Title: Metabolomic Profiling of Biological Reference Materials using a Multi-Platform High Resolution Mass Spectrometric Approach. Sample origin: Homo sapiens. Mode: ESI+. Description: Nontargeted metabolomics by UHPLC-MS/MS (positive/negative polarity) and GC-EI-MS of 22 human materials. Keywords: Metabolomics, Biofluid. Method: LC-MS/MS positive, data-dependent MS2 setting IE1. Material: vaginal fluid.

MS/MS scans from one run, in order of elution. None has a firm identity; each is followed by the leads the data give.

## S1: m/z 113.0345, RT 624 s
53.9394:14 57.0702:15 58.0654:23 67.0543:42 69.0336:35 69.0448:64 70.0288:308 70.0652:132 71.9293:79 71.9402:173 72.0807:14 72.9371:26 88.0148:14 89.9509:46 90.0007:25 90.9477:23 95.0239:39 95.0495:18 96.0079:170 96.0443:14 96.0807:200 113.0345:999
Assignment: [M+H]+ of C4H4N2O2; best candidate, uncertain: Uracil, O=c1cc[nH]c(=O)[nH]1.

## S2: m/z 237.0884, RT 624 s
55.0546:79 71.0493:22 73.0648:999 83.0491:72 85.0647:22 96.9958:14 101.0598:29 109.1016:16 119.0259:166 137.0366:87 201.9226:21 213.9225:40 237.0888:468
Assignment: Formula candidates: C9H18O5P+ 0.77; C14H14NaO2+ 0.12; C11H18KO3+ 0.09. Top candidate: [M+H]+ of C9H17O5P. Assuming C9H18O5P+: fragment formulas: 137.0366 C4H10O3P+, 83.0491 C5H7O+, 73.0648 C4H9O+, 55.0546 C4H7+. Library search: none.

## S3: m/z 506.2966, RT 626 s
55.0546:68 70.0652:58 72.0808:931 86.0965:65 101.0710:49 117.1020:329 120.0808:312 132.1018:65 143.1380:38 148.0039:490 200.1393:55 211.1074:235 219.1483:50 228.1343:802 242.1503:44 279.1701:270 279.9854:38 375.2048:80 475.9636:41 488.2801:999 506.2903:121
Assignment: Best ion formula, uncertain: C25H40N5O6+. Confidence 0.79.
Peaks:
55.0546 C4H7+
70.0652 C4H8N+
72.0808 C4H10N+
86.0965 C5H12N+
101.0710 C4H9N2O+
117.1020 C5H13N2O+
120.0808 C8H10N+
132.1018 C6H14NO2+
200.1393 C9H18N3O2+
211.1074 C10H15N2O3+
219.1483 C13H19N2O+
228.1343 C10H18N3O3+
242.1503 C11H20N3O3+
279.1701 C15H23N2O3+
